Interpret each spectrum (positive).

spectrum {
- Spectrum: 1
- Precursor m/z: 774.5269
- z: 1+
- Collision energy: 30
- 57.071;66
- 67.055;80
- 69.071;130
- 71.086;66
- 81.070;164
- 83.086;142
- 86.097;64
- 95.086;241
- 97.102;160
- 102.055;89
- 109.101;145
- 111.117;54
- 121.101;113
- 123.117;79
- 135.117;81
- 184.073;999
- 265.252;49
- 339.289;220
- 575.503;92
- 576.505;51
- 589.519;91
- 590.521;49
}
Peaks explained: 184.073 C5H15NO4P+, 95.086 C7H11+, 81.070 C6H9+. Best ion formula, uncertain: C41H77NO10P+. RT 17.2 min.

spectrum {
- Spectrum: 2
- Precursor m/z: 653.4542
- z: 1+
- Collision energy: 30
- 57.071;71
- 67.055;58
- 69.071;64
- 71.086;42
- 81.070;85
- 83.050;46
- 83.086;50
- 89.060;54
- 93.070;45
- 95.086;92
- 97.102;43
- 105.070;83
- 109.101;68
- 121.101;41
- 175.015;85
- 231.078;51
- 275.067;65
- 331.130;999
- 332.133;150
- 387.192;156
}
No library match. No formula scored well. Small ions: 105.070 C8H9+, 95.086 C7H11+, 81.070 C6H9+. RT 17.2 min.

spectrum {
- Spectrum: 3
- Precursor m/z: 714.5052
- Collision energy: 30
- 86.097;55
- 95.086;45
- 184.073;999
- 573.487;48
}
Assigned ions: 573.487 C37H65O4+, 184.073 C5H15NO4P+, 95.086 C7H11+, 86.097 C5H12N+. Best ion formula, uncertain: C39H73NO8P+. RT 17.2 min.

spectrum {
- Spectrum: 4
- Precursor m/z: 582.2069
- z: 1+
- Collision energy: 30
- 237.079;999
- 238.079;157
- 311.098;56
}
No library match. No formula scored well. RT 17.2 min.

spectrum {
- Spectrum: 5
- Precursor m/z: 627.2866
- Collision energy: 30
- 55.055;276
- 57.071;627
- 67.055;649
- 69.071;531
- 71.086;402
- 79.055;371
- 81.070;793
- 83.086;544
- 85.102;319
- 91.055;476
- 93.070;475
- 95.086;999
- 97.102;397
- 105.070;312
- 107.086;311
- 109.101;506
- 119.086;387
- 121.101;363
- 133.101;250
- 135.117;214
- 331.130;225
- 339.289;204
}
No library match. Tentative formulas, best first: C27H47O16+, score 0.59. Top candidate: [M+H]+ of C27H46O16. Small ions: 95.086 C7H11+, 81.070 C6H9+, 67.055 C5H7+. The spectrum may be mixed. RT 17.2 min.

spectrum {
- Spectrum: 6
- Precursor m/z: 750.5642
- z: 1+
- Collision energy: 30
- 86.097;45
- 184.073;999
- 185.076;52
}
Assigned ions: 184.073 C5H15NO4P+, 86.097 C5H12N+. The ion is C40H81NO9P+. Class: Glycerophospholipids. RT 17.2 min.

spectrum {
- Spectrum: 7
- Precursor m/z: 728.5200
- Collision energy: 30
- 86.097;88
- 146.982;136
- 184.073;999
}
Main product ions: 146.982 C2H5NaO4P+, 86.097 C5H12N+. Best ion formula, uncertain: C38H76NNaO8P+. Class: Glycerophospholipids. RT 17.3 min.

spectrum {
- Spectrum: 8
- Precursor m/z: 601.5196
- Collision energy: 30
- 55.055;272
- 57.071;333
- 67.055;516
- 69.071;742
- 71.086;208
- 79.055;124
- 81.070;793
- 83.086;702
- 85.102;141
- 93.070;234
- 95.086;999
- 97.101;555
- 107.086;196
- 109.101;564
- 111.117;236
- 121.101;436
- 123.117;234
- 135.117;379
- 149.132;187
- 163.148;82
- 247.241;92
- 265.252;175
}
Ion C39H69O4+, likely [M+H-H2O]+ of C39H70O5; structure open. Class: Glycerolipids. RT 17.3 min.

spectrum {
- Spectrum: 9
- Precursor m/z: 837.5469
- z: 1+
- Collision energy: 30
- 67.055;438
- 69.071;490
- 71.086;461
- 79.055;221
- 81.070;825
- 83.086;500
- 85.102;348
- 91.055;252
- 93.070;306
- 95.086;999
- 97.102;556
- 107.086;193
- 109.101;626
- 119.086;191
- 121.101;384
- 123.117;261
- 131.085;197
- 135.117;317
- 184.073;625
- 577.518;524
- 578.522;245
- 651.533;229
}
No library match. No formula scored well. Small ions: 109.101 C8H13+, 95.086 C7H11+, 81.070 C6H9+. RT 17.3 min.

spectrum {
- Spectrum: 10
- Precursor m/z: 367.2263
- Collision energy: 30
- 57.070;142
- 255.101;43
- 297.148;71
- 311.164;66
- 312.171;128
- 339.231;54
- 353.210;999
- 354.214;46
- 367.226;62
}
Ion C24H31O3+, likely [M+H]+ of C24H30O3; structure open. RT 17.3 min.

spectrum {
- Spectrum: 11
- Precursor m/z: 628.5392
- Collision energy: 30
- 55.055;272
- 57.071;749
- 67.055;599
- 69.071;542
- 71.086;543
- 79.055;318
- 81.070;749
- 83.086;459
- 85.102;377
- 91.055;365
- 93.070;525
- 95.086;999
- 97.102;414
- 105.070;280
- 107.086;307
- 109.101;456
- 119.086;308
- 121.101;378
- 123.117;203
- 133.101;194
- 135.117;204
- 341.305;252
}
Best ion formula, uncertain: C41H71O4+. RT 17.3 min.

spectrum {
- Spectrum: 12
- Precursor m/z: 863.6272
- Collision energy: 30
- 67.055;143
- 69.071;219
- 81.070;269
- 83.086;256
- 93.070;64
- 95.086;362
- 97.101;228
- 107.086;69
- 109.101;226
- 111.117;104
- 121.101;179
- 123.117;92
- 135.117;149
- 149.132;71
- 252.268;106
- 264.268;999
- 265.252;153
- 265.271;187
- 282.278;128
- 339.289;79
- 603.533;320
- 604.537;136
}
The ion is C46H88NO13+. Class: Sphingolipids. What was isolated is the M+1 isotope of that ion. The spectrum may be mixed. RT 17.3 min.

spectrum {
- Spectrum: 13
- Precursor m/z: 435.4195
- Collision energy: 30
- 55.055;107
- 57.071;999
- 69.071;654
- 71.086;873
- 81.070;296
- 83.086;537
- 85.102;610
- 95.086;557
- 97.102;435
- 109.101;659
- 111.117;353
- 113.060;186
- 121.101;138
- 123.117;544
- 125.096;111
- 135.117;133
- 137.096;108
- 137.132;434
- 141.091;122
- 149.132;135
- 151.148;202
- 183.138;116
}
Main product ions: 109.101 C8H13+, 71.086 C5H11+, 69.071 C5H9+, 57.071 C4H9+. Ion C29H55O2+, likely [M+H]+ of C29H54O2; structure open. RT 17.3 min.

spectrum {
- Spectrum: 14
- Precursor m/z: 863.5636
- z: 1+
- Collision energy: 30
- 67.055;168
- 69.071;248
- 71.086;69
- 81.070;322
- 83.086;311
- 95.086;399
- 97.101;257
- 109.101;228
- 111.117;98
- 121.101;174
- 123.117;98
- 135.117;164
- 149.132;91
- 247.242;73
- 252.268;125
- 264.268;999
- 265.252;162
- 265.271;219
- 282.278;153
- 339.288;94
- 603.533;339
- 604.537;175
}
Best ion formula, uncertain: C45H84O13P+. RT 17.3 min.

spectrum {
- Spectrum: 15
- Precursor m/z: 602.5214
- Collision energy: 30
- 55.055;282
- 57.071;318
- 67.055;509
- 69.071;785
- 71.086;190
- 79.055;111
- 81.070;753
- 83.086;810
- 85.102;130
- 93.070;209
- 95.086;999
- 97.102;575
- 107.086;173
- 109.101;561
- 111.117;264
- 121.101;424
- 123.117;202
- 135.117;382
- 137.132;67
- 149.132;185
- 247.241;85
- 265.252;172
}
Best ion formula, uncertain: C39H69O4+. RT 17.3 min.

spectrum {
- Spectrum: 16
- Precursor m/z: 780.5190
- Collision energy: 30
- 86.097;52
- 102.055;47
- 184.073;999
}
Fragment formulas: 184.073 C5H15NO4P+, 102.055 C4H8NO2+, 86.097 C5H12N+. Best ion formula, uncertain: C43H75NO9P+. The spectrum may be mixed. RT 17.3 min.

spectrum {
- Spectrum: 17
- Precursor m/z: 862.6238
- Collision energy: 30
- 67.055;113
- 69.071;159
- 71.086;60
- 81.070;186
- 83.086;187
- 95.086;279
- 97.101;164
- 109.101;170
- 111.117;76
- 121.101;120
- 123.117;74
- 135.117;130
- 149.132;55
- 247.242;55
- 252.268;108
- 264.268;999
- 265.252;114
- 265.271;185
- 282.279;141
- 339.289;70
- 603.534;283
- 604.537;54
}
The ion is C46H88NO13+. RT 17.3 min.

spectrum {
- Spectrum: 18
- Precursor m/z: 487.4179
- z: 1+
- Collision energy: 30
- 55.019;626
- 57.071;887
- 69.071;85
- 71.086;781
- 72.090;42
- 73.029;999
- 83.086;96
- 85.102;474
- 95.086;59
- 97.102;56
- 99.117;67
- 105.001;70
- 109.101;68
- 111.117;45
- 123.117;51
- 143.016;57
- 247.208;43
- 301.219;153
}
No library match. No formula scored well. Small ions: 85.102 C6H13+, 73.029 C3H5O2+, 71.086 C5H11+. RT 17.4 min.

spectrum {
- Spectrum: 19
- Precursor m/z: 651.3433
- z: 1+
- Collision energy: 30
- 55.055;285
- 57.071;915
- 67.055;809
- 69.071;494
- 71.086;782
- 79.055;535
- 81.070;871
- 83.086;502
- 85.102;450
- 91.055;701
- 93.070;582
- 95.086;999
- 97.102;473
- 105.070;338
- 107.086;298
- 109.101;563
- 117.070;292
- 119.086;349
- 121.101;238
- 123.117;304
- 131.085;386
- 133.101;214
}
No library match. No formula scored well. Small ions: 95.086 C7H11+, 81.070 C6H9+, 67.055 C5H7+. RT 17.4 min.

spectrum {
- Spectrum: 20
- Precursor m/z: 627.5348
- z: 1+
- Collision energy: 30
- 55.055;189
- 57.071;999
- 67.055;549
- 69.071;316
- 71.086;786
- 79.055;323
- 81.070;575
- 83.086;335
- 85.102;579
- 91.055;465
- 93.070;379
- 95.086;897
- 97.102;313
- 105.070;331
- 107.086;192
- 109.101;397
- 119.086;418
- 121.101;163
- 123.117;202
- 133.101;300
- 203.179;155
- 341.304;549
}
Best ion formula, uncertain: C41H71O4+. RT 17.4 min.

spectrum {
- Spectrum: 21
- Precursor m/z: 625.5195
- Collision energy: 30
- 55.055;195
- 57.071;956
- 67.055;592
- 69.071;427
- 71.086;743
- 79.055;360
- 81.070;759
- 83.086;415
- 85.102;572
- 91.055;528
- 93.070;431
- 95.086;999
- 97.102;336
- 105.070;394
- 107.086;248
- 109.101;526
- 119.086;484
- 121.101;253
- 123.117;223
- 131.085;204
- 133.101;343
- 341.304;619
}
Ion C41H69O4+, likely [M+H-H2O]+ of C41H70O5; structure open. RT 17.4 min.

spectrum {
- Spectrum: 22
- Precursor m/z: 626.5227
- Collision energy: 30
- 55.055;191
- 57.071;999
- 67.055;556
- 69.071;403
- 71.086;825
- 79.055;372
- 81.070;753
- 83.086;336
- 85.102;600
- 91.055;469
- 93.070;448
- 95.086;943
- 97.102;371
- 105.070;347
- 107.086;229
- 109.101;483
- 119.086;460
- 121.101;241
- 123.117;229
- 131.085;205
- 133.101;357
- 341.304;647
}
Best ion formula, uncertain: C41H69O4+. RT 17.4 min.

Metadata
Organism: Cricetulus griseus
Mass spectrometer: Thermo Q Exactive Orbitrap
Study design: Lipidomics of Golgi membrane from Chinese hamster ovary cells to detect short acyl chain phosphatidylcholines. The finding suggests how short phosphatidic acid and diacylglycerol could be generated for COPI vesicle fission. Only one run is present, so there is no comparison.
Material: Golgi membrane from CHO cells
Extract: acidified chloroform/methanol (1:2)
Run details: chromatography: Reversed phase; ACQUITY BEH C8 column (2.1 × 100 mm, 1.7 µm); Golgi membrane sample
Data set: Analysis of short chain phosphatidylcholine (PC) on the Golgi membrane
